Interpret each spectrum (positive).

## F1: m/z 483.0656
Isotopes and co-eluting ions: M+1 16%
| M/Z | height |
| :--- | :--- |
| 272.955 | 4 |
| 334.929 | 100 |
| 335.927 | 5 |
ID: Likely inorganic or metal-containing ion. Confidence 0.65. tR 12.8 min. Collision energy 35.

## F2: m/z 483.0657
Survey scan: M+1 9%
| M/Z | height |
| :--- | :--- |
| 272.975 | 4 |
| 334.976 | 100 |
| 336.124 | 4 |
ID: Likely inorganic or metal-containing ion. Confidence 0.65. tR 12.9 min. Collision energy 35.

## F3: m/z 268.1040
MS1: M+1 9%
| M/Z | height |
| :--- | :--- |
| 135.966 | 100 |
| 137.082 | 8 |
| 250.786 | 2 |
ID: Ion formula C10H14N5O4+; adduct and structure open. This scan alone may not settle the call. Some main peaks are unassigned, so the spectrum may be mixed. tR 14.0 min. Collision energy 35.

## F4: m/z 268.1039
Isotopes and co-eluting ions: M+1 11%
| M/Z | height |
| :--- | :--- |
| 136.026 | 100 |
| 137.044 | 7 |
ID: Tentatively Adenosine, Nc1ncnc2c1ncn2C1OC(CO)C(O)C1O or a related isomer (C10H13N5O4, [M+H]+). This scan alone may not settle the call. Confidence 0.58. tR 14.0 min. Collision energy 35.
Possible structures for C10H13N5O4 [M+H]+ (probability): 0.40 Adenosine, Nc1ncnc2c1ncn2C1OC(CO)C(O)C1O; 0.60 something else

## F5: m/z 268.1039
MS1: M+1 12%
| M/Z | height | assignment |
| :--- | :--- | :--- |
| 136.060 | 100 | C4H10NO4+ |
| 137.070 | 7 | C7H9N2O+ |
ID: Tentatively Adenosine, Nc1ncnc2c1ncn2C1OC(CO)C(O)C1O or a related isomer (C10H13N5O4, [M+H]+). Confidence 0.62. tR 14.1 min. Collision energy 35.
Possible structures for C10H13N5O4 [M+H]+ (probability): 0.44 Adenosine, Nc1ncnc2c1ncn2C1OC(CO)C(O)C1O; 0.56 something else

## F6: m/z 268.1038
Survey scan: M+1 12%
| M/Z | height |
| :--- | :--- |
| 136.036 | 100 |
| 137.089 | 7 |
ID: Tentatively Adenosine, Nc1ncnc2c1ncn2C1OC(CO)C(O)C1O or a related isomer (C10H13N5O4, [M+H]+). This scan alone may not settle the call. Confidence 0.58. tR 14.1 min. Collision energy 35.
Possible structures for C10H13N5O4 [M+H]+ (probability): 0.40 Adenosine, Nc1ncnc2c1ncn2C1OC(CO)C(O)C1O; 0.60 something else

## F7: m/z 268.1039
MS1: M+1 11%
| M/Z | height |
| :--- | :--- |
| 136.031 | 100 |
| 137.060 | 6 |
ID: Ion formula C10H14N5O4+; adduct and structure open. This scan alone may not settle the call. Some main peaks are unassigned, so the spectrum may be mixed. tR 14.1 min. Collision energy 35.

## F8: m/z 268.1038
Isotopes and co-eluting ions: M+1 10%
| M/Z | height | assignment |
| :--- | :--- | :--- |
| 136.023 | 100 |  |
| 137.035 | 7 | C6H5N2O2+ |
ID: Tentatively Adenosine, Nc1ncnc2c1ncn2C1OC(CO)C(O)C1O or a related isomer (C10H13N5O4, [M+H]+). This scan alone may not settle the call. Confidence 0.58. tR 14.1 min. Collision energy 35.
Possible structures for C10H13N5O4 [M+H]+ (probability): 0.40 Adenosine, Nc1ncnc2c1ncn2C1OC(CO)C(O)C1O; 0.60 something else

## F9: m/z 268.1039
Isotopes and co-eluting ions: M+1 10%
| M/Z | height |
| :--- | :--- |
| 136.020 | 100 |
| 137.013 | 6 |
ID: Ion formula C10H14N5O4+; adduct and structure open. This scan alone may not settle the call. Some main peaks are unassigned, so the spectrum may be mixed. tR 14.2 min. Collision energy 35.

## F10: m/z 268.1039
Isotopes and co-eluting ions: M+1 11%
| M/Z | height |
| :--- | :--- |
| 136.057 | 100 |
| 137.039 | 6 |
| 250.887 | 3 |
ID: Ion formula C10H14N5O4+; adduct and structure open. This scan alone may not settle the call. Some main peaks are unassigned, so the spectrum may be mixed. tR 14.2 min. Collision energy 35.

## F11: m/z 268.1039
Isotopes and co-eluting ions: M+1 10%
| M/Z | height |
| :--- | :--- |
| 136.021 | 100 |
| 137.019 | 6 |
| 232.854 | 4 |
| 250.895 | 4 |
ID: Tentatively Adenosine, Nc1ncnc2c1ncn2C1OC(CO)C(O)C1O or a related isomer (C10H13N5O4, [M+H]+). This scan alone may not settle the call. Confidence 0.58. tR 14.2 min. Collision energy 35.
Possible structures for C10H13N5O4 [M+H]+ (probability): 0.40 Adenosine, Nc1ncnc2c1ncn2C1OC(CO)C(O)C1O; 0.60 something else

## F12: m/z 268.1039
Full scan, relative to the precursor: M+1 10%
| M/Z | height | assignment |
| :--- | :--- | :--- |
| 136.049 | 100 | C6H6N3O+ |
| 137.052 | 6 |  |
| 232.780 | 7 |  |
| 250.027 | 4 |  |
| 250.948 | 8 |  |
ID: Tentatively Adenosine, Nc1ncnc2c1ncn2C1OC(CO)C(O)C1O or a related isomer (C10H13N5O4, [M+H]+). This scan alone may not settle the call. Confidence 0.58. tR 14.2 min. Collision energy 35.
Possible structures for C10H13N5O4 [M+H]+ (probability): 0.40 Adenosine, Nc1ncnc2c1ncn2C1OC(CO)C(O)C1O; 0.60 something else

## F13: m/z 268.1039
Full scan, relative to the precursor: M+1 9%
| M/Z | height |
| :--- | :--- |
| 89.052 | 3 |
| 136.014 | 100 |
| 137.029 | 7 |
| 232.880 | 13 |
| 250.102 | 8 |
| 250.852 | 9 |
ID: Tentatively Adenosine, Nc1ncnc2c1ncn2C1OC(CO)C(O)C1O or a related isomer (C10H13N5O4, [M+H]+). This scan alone may not settle the call. Confidence 0.58. tR 14.2 min. Collision energy 35.
Possible structures for C10H13N5O4 [M+H]+ (probability): 0.40 Adenosine, Nc1ncnc2c1ncn2C1OC(CO)C(O)C1O; 0.60 something else

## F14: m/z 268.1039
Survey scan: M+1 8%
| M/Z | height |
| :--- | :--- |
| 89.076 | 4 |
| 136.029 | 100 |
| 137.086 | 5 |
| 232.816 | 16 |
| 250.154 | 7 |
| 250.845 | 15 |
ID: Ion formula C10H14N5O4+; adduct and structure open. This scan alone may not settle the call. Some main peaks are unassigned, so the spectrum may be mixed. tR 14.2 min. Collision energy 35.

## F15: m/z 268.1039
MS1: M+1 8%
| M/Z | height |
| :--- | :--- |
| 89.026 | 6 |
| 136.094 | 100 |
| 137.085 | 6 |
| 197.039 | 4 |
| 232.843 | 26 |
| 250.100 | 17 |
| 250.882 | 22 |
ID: Ion formula C10H14N5O4+; adduct and structure open. This scan alone may not settle the call. Some main peaks are unassigned, so the spectrum may be mixed. tR 14.3 min. Collision energy 35.

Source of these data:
Listed for the study as a whole: Lotus japonicus, blank sample
MS platform: LTQ-FT (Thermo Fisher Scientific)
This injection: ecotype: MG-20; organism: Lotus japonicus; tissue: flower
Project: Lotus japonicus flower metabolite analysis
